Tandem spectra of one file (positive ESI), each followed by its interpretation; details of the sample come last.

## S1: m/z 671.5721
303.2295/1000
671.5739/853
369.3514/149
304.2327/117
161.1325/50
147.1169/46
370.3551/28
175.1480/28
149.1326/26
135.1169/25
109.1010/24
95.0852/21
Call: Tentatively the lipid CE 18:2 (C45H76O2, [M+Na]+). Eluted at 1702 s.
Peak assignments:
- 147.1169: C11H15+
- 161.1325: C12H17+
- 303.2295: C18H32NaO2+
- 369.3514: C27H45+
- 671.5739: precursor

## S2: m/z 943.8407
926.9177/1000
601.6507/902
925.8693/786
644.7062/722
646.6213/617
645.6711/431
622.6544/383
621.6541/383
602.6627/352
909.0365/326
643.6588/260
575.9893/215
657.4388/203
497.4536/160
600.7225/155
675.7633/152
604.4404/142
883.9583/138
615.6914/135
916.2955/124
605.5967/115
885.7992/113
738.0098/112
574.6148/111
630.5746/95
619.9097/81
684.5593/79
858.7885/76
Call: Best ion formula, uncertain: C59H111N2O6+. Another ion of the same compound would help confirm this. Eluted at 1696 s.

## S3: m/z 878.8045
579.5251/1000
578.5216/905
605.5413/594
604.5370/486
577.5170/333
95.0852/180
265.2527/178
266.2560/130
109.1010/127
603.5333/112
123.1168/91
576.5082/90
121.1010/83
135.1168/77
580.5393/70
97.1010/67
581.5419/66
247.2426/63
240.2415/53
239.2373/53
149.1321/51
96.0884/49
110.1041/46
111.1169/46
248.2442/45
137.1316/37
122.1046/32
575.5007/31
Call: Best ion formula, uncertain: C55H106NO6+. The selected precursor is its M+2 isotope peak. Eluted at 1692 s.

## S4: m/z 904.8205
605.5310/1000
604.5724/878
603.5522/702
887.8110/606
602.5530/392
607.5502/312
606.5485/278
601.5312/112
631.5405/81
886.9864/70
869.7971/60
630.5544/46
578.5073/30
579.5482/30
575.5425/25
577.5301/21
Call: Best ion formula, uncertain: C57H108NO6+. The selected precursor is its M+2 isotope peak. Eluted at 1694 s.

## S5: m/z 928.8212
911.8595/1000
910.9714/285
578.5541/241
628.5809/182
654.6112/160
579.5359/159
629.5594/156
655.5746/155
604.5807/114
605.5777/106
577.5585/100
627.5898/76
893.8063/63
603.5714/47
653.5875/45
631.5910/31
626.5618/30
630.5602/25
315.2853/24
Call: The ion is C59H108NO6+. The selected precursor is its M+2 isotope peak. Eluted at 1675 s.

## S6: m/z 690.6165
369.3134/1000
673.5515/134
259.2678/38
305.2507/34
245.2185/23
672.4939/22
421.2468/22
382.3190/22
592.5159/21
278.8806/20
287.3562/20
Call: Best ion formula, uncertain: C47H80NO2+. This scan alone may not settle the call. Eluted at 1698 s.

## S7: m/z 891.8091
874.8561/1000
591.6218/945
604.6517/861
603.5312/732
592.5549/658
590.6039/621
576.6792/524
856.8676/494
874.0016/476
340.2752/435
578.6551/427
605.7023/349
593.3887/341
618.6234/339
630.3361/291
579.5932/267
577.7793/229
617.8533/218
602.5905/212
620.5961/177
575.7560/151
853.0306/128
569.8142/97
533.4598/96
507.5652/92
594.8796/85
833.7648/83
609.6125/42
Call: Best ion formula, uncertain: C55H107N2O6+. Another ion of the same compound would help confirm this. Eluted at 1688 s.

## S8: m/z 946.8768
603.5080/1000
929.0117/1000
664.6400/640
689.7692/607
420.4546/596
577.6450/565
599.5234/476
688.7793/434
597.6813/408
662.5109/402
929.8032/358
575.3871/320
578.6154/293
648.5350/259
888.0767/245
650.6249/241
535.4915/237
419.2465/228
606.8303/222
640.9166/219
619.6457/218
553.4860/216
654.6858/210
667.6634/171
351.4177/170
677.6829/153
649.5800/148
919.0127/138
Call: Best ion formula, uncertain: C60H116NO6+. Eluted at 1690 s.

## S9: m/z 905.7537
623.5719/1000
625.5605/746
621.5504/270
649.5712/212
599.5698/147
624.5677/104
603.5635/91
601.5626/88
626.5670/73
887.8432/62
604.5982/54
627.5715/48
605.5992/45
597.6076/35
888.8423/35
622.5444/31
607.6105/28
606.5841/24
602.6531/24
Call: Best ion formula, uncertain: C59H101O6+. This scan alone may not settle the call. Eluted at 1669 s.

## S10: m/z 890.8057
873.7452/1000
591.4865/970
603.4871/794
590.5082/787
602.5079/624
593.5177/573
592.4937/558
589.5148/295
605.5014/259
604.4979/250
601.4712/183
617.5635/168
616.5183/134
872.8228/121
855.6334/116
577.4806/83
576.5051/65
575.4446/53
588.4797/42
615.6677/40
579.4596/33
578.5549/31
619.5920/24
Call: Best ion formula, uncertain: C56H106NO6+. The selected precursor is its M+2 isotope peak. Eluted at 1677 s.

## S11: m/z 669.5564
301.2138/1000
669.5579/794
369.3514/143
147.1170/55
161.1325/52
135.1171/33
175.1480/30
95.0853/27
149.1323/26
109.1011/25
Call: Tentatively the lipid CE 18:3 (C45H74O2, [M+Na]+). Eluted at 1679 s.
Peak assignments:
- 147.1170: C11H15+
- 161.1325: C12H17+
- 301.2138: C18H30NaO2+
- 369.3514: C27H45+
- 669.5579: precursor

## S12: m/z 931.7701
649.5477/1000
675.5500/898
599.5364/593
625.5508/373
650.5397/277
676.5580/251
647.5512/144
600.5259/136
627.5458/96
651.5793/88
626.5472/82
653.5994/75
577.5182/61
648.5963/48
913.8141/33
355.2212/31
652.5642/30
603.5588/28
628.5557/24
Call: The ion is C59H104NaO6+. This scan alone may not settle the call. Eluted at 1677 s.

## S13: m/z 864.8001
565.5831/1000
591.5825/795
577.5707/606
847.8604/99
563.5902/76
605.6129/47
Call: The ion is C54H106NO6+. This scan alone may not settle the call. Eluted at 1696 s.

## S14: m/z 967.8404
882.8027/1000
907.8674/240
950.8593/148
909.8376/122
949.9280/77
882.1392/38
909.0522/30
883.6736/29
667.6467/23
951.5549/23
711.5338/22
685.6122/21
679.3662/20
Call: Best ion formula, uncertain: C61H111N2O6+. Another ion of the same compound would help confirm this. Eluted at 1683 s.
Peak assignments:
- 909.8376: C59H109N2O4+ loss of C2H2O2

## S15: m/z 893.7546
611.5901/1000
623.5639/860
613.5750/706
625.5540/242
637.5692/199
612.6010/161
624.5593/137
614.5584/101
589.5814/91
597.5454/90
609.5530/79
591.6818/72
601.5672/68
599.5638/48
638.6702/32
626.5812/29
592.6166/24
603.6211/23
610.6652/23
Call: The ion is C56H102NaO6+. This scan alone may not settle the call. Eluted at 1679 s.

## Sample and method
Instrument: LTQ Velos ETD
Study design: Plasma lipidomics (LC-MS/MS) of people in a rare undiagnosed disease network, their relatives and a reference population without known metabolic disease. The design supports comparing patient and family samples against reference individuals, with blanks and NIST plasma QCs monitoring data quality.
Run type: pooled QC
Method: LC-MS/MS lipidomics positive mode
Dataset: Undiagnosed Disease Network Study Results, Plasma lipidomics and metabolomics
